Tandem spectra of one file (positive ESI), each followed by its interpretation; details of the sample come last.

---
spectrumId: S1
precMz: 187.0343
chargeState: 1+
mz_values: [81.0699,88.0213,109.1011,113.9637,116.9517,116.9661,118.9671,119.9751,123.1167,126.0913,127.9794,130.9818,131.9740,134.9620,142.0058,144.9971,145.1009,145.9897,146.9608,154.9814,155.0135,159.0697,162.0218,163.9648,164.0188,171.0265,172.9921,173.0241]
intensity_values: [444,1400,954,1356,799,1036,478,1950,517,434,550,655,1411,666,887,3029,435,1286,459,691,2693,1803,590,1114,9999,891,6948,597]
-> Unknown. tR 153 s.

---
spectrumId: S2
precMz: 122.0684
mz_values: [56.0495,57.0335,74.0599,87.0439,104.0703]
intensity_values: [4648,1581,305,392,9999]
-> By mass alone: 57.0335 C3H5O+, 56.0495 C3H6N+. tR 286 s.

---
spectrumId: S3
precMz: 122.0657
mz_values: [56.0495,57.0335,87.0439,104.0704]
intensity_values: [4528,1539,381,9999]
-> Not annotated. tR 287 s.

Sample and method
Instrument: Q Exactive HF
Extract: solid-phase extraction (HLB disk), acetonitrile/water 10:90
Material: river surface water
Setting: river, Luxembourg monitoring
Method: LC-HRMS Q Exactive HF, positive mode
Study: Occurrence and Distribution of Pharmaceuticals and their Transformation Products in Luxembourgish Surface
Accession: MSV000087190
